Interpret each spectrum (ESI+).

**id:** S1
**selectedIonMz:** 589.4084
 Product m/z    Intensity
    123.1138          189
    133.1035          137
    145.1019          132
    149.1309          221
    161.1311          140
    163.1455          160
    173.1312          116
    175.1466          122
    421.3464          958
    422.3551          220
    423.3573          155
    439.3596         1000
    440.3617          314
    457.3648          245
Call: Composition C35H57O7+; not identified further. Observed at 5.7 min.

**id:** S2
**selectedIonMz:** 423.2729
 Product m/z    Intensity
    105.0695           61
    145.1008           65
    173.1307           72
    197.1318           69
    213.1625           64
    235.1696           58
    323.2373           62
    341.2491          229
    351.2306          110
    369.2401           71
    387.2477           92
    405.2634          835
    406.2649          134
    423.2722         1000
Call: C24H39O6+; most likely C24H38O6 as [M+H]+. No structure assigned. Observed at 5.1 min.
Assigned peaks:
105.0695 = C8H9+
145.1008 = C11H13+
173.1307 = C13H17+
197.1318 = C15H17+
213.1625 = C16H21+
351.2306 = C24H31O2+ (loss of H8O4)
369.2401 = C24H33O3+ (loss of 3 H2O)
405.2634 = C24H37O5+ (loss of H2O)
423.2722 = C24H39O6+ precursor

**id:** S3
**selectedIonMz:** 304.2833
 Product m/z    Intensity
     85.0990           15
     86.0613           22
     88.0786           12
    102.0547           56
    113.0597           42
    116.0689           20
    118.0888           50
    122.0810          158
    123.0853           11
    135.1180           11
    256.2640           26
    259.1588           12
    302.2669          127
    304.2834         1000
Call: Tentative composition C17H38NO3+. Observed at 5.7 min.
Assigned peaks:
102.0547 = C4H8NO2+
113.0597 = C6H9O2+
122.0810 = C4H12NO3+
304.2834 = C17H38NO3+ precursor

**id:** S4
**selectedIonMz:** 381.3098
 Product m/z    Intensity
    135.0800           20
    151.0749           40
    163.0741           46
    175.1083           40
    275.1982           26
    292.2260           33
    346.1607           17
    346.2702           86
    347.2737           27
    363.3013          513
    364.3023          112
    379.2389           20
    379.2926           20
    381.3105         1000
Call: Tentative composition C22H41N2O3+. A better scan would help confirm this. Observed at 5.2 min.

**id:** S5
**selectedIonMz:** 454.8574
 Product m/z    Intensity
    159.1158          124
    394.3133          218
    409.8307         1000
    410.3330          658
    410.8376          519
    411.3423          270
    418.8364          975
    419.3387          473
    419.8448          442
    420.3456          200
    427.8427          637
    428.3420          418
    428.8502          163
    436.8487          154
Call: Losses from the precursor: 2 H2O to 418.8364. By mass alone: 159.1158 C12H15+. Observed at 5.8 min.

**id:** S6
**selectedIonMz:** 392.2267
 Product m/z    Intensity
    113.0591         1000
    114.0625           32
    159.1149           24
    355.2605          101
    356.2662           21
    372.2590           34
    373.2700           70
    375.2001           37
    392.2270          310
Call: Tentative composition C18H34NO8+. The call may need more than this one scan. Observed at 5.1 min.
Ranked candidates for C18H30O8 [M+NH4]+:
9-(8-carboxyoctanoylperoxy)-9-oxononanoic acid, O=C(O)CCCCCCCC(=O)OOC(=O)CCCCCCCC(=O)O (35%)
other (65%)
Assigned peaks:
113.0591 = C6H9O2+
392.2270 = C18H34NO8+ precursor

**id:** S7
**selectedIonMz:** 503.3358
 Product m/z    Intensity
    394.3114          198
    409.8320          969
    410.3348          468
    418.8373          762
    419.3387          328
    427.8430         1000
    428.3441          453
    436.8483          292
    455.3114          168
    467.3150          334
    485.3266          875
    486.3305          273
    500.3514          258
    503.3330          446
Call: Composition C30H47O6+; not identified further. A better scan would help confirm this. Much of the strong signal is not assigned to this ion. Observed at 5.6 min.

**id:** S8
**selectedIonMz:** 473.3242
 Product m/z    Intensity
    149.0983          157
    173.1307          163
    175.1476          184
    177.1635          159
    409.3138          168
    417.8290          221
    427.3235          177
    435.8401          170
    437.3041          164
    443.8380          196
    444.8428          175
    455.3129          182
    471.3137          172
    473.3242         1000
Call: Tentative composition C29H45O5+. Observed at 5.2 min.

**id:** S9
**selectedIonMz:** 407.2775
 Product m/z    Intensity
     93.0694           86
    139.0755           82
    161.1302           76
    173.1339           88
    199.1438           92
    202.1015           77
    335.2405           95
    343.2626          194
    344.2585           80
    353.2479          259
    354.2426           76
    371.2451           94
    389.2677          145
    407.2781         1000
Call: Tentative composition C24H39O5+. Observed at 5.4 min.

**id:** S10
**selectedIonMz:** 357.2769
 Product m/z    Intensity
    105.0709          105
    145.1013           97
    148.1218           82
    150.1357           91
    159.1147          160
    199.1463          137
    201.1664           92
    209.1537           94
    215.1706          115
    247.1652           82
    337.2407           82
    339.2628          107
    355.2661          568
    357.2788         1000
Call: Tentative composition C24H37O2+. A better scan would help confirm this. Observed at 5.4 min.

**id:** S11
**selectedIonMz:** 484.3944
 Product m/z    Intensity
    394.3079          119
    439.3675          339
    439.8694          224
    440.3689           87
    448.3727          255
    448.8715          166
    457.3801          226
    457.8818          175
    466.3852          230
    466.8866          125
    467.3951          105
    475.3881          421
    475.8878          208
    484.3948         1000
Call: Losses from the precursor: 2 H2O to 448.3727. Observed at 5.5 min.

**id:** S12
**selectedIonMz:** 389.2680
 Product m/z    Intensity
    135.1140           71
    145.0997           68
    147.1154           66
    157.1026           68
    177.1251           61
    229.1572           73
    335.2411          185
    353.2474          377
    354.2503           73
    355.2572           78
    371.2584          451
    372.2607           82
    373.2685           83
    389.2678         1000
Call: Composition C24H37O4+; not identified further. A better scan would help confirm this. Observed at 5.2 min.

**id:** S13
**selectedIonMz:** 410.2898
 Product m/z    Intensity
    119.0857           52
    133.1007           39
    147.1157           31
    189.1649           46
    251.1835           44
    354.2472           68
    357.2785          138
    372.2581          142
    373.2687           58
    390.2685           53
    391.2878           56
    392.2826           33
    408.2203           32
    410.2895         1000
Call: Tentative composition C23H40NO5+. Observed at 5.7 min.

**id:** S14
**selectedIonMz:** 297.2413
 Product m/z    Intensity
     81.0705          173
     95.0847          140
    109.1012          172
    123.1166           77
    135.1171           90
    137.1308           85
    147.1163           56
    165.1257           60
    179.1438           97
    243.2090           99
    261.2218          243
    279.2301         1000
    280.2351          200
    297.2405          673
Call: C18H33O3+; most likely C18H32O3 as [M+H]+. No structure assigned. A better scan would help confirm this. Observed at 5.8 min.
Assigned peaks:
81.0705 = C6H9+
95.0847 = C7H11+
109.1012 = C8H13+
123.1166 = C9H15+
135.1171 = C10H15+
137.1308 = C10H17+
147.1163 = C11H15+
165.1257 = C11H17O+
243.2090 = C18H27+ (loss of 3 H2O)
279.2301 = C18H31O2+ (loss of H2O)
297.2405 = C18H33O3+ precursor

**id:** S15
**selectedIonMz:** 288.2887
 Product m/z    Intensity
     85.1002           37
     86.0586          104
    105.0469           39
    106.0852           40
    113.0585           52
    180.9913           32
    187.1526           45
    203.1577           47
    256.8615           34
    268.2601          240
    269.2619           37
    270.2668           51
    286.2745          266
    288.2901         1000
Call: By mass alone: 106.0852 C4H12NO2+, 85.1002 C6H13+. Observed at 5.7 min.

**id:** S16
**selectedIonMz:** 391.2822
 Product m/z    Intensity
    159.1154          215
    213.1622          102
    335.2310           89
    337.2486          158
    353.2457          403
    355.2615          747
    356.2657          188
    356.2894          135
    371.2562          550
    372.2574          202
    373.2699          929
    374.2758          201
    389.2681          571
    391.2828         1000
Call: Composition C24H39O4+; not identified further. Observed at 5.7 min.

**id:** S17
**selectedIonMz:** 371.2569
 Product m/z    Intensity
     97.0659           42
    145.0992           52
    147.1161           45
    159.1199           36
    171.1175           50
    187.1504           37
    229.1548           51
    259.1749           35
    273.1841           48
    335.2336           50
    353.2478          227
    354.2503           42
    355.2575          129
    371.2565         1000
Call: Composition C24H35O3+; not identified further. Possibly formed in the source. Observed at 5.2 min.

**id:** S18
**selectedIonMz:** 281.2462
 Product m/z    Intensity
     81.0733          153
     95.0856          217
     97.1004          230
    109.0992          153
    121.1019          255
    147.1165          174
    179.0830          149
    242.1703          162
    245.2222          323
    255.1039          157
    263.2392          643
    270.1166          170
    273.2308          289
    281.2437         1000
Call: By mass alone: 97.1004 C7H13+, 95.0856 C7H11+. Observed at 5.6 min.

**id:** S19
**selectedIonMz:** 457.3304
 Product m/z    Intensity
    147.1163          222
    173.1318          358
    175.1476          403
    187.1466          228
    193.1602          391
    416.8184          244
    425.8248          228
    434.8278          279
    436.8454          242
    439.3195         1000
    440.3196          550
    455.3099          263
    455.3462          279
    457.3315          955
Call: Composition C29H45O4+; not identified further. Observed at 5.2 min.

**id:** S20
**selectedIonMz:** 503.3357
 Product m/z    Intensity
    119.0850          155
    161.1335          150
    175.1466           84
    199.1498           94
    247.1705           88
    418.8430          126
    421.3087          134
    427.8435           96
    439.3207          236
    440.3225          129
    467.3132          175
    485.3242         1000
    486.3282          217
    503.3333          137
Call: Tentative composition C30H47O6+. This ion alone may not settle the call. Observed at 5.2 min.
Assigned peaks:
119.0850 = C9H11+
175.1466 = C13H19+
421.3087 = C29H41O2+ (loss of CH6O4)
467.3132 = C30H43O4+ (loss of 2 H2O)
485.3242 = C30H45O5+ (loss of H2O)
503.3333 = C30H47O6+ precursor

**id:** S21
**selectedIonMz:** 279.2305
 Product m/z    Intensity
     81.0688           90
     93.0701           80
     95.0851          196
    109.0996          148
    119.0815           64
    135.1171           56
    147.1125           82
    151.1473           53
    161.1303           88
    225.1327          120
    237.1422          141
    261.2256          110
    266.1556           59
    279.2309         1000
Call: Composition C18H31O2+; not identified further. Observed at 5.8 min.

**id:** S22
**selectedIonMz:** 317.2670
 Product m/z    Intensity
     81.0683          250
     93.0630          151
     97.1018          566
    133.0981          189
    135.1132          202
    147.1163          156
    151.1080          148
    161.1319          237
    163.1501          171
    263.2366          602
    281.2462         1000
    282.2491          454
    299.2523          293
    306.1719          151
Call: Tentative composition C18H37O4+. Observed at 5.6 min.

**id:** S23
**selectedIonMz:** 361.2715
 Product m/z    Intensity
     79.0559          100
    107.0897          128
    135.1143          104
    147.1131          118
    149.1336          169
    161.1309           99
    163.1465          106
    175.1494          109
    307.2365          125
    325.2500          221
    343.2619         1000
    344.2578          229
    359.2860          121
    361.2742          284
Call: Tentative composition C23H37O3+. Observed at 5.4 min.
Ranked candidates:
Norhyodeoxycholic acid, CC(CC(=O)O)C1CCC2C3CC(O)C4CC(O)CCC4(C)C3CCC12C as [M+H-H2O]+ (7%)
CC(CO)C1CCC2C3CCC4C=C(C(=O)O)CCC4(C)C3CCC12C as [M+H]+ (3%)
other (90%)
Assigned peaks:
161.1309 = C12H17+
163.1465 = C12H19+
325.2500 = C23H33O+ (loss of 2 H2O)
343.2619 = C23H35O2+ (loss of H2O)
361.2742 = C23H37O3+ precursor

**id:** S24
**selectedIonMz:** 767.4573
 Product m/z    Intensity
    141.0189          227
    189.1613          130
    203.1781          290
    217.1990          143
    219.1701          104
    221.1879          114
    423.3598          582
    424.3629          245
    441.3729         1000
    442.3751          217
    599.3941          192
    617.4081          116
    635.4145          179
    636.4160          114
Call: Losses from the precursor: C5H8O4 to 635.4145. Observed at 5.7 min.

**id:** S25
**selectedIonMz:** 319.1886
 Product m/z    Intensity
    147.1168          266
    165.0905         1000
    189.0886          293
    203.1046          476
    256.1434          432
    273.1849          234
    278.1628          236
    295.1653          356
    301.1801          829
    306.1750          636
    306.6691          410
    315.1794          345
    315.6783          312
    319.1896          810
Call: Tentative composition C19H27O4+. Much of the strong signal is not assigned to this ion. Observed at 5.2 min.

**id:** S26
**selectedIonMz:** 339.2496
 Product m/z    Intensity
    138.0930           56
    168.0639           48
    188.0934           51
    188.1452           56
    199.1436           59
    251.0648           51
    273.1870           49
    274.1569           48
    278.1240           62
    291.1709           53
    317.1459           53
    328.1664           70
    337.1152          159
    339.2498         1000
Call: Composition C18H36NaO4+; not identified further. This ion alone may not settle the call. Observed at 5.6 min.

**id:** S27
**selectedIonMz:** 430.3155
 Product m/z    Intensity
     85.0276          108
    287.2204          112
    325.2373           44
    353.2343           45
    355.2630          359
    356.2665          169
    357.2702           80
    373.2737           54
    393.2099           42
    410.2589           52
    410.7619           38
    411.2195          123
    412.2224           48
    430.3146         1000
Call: Composition C23H44NO6+; not identified further. A better scan would help confirm this. Observed at 5.3 min.

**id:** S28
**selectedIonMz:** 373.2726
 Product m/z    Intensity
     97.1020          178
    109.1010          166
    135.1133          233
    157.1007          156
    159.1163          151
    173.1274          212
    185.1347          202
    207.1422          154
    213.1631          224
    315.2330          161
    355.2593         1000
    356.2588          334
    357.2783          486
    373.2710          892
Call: Composition C24H37O3+; not identified further. Observed at 5.4 min.

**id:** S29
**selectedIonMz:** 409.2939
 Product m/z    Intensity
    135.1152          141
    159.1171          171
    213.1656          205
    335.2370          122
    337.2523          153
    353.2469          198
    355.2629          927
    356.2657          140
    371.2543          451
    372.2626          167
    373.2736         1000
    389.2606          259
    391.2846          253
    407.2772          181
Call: Composition C24H41O5+; not identified further. Class: Steroids and steroid derivatives. A better scan would help confirm this. Observed at 5.2 min.
Assigned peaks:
135.1152 = C10H15+
337.2523 = C24H33O+ (loss of H8O4)
355.2629 = C24H35O2+ (loss of 3 H2O)
372.2626 = C24H36O3+•
373.2736 = C24H37O3+ (loss of 2 H2O)

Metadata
Source: Mus musculus
Mass spectrometer: maXis
Material: feces
Treatment: saline, Streptococcus
Dataset: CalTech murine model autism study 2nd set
